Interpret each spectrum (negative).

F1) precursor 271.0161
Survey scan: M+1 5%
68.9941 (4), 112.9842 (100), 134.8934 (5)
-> Reads as inorganic or metal-containing ion. RT 27.6 min. Energy setting: 21.5.

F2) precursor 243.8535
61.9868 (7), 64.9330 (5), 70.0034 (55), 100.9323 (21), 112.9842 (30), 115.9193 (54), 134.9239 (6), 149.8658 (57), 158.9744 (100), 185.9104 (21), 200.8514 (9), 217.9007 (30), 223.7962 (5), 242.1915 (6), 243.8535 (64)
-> Reads as inorganic or metal-containing ion. The spectrum may be mixed. RT 27.5 min. Energy setting: 21.5.

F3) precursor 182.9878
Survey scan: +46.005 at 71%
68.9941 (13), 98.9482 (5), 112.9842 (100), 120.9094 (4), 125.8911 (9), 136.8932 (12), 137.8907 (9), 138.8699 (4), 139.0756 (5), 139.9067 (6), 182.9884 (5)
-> Reads as inorganic or metal-containing ion. RT 27.6 min. Energy setting: 21.5.

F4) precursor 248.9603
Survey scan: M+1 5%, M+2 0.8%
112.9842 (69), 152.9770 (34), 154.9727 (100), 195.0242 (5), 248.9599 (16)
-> Reads as inorganic or metal-containing ion. RT 27.3 min. Energy setting: 21.5.

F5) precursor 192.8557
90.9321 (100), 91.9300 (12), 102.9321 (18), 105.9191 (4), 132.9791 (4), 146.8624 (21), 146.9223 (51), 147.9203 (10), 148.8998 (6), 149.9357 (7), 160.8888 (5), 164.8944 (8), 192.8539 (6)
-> Reads as inorganic or metal-containing ion. The spectrum may be mixed. RT 27.3 min. Energy setting: 21.5.

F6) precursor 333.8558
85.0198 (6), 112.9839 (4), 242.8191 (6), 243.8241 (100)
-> Reads as inorganic or metal-containing ion. This scan alone may not settle the call. RT 27.3 min. Energy setting: 21.5.

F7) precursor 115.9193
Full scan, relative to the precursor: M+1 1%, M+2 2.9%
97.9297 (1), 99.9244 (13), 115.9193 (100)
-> Reads as inorganic or metal-containing ion. This scan alone may not settle the call. RT 27.6 min. Energy setting: 21.5.

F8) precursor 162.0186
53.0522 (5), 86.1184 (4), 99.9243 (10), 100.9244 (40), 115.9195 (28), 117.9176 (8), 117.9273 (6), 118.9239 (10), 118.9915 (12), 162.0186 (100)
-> Reads as inorganic or metal-containing ion. The spectrum may be mixed. RT 27.3 min. Energy setting: 21.5.

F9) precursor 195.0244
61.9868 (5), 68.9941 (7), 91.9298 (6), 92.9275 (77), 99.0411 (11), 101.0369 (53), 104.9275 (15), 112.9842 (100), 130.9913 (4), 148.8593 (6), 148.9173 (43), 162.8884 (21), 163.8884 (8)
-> Reads as inorganic or metal-containing ion. The spectrum may be mixed. RT 27.6 min. Energy setting: 21.5.

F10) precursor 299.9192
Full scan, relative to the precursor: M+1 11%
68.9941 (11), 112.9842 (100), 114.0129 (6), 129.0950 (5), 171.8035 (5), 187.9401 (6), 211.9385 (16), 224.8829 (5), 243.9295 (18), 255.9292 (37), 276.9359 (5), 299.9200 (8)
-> Reads as inorganic or metal-containing ion. RT 27.6 min. Energy setting: 21.5.

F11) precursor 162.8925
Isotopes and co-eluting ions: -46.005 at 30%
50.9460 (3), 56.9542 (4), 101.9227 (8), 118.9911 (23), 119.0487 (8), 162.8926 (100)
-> Reads as inorganic or metal-containing ion. This scan alone may not settle the call. RT 27.6 min. Energy setting: 21.5.

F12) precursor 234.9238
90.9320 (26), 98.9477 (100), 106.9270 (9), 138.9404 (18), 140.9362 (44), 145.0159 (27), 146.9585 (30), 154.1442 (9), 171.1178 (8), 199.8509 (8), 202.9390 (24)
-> Reads as inorganic or metal-containing ion. RT 27.6 min. Energy setting: 21.5.

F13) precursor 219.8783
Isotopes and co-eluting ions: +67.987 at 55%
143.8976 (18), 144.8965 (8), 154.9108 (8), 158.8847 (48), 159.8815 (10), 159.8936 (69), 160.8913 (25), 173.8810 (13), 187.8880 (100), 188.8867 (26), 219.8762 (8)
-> Reads as inorganic or metal-containing ion. RT 27.3 min. Energy setting: 21.5.

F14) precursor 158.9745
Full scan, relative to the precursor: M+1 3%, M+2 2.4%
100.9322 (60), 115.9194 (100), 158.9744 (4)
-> Reads as inorganic or metal-containing ion. RT 27.6 min. Energy setting: 21.5.

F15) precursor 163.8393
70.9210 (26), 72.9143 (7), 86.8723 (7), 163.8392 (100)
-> Reads as inorganic or metal-containing ion. This scan alone may not settle the call. RT 27.6 min. Energy setting: 21.5.

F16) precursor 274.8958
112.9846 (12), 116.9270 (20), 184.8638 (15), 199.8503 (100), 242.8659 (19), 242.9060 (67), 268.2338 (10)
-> Reads as inorganic or metal-containing ion. RT 27.3 min. Energy setting: 21.5.

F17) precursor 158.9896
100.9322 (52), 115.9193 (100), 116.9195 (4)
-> Reads as inorganic or metal-containing ion. The spectrum may be mixed. RT 27.4 min. Energy setting: 21.5.

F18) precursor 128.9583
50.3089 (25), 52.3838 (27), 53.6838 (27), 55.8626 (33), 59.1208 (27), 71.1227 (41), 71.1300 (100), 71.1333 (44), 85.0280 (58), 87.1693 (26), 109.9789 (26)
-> Reads as inorganic or metal-containing ion. This scan alone may not settle the call. The spectrum may be mixed. RT 27.4 min. Energy setting: 21.5.

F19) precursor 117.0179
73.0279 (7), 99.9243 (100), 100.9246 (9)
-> Reads as inorganic or metal-containing ion. This scan alone may not settle the call. The spectrum may be mixed. RT 27.5 min. Energy setting: 21.5.

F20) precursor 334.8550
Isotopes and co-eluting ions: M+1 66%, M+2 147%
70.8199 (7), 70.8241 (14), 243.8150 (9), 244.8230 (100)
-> Reads as inorganic or metal-containing ion. This scan alone may not settle the call. RT 27.5 min. Energy setting: 21.5.

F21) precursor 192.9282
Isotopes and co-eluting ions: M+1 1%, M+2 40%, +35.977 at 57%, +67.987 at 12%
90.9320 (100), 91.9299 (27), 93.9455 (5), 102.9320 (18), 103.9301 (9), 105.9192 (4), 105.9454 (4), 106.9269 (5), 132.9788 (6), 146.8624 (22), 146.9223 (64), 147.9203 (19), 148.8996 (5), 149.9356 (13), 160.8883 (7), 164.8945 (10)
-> Reads as inorganic or metal-containing ion. RT 27.3 min. Energy setting: 21.5.

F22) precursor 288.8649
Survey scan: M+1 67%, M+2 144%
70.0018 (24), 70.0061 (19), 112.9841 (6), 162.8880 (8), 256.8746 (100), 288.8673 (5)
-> Reads as inorganic or metal-containing ion. RT 27.3 min. Energy setting: 21.5.

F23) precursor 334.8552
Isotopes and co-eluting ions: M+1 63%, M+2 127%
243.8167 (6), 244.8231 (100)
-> Reads as inorganic or metal-containing ion. RT 27.3 min. Energy setting: 21.5.

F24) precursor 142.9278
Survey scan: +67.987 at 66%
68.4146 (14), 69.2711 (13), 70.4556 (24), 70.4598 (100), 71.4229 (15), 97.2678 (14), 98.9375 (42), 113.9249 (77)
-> Reads as inorganic or metal-containing ion. This scan alone may not settle the call. RT 27.4 min. Energy setting: 21.5.

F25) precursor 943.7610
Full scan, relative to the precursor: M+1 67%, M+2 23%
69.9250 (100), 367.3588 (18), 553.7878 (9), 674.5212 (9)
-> Best ion formula, uncertain: C58H103O9-. This scan alone may not settle the call. Some main peaks are unassigned, so the spectrum may be mixed. RT 27.5 min. Energy setting: 21.5.

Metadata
Species: Solanum lycopersicum
Mass spectrometer: Thermo Q Exactive Plus Orbitrap
Preparation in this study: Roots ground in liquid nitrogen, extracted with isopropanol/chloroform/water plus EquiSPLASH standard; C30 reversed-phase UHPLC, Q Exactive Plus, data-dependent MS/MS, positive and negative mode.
Material: roots
Extract: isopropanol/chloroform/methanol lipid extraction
Treatment: hypoxia (48 h waterlogging)
Method: C30 reversed phase, negative mode
Strain: Moneymaker
Study: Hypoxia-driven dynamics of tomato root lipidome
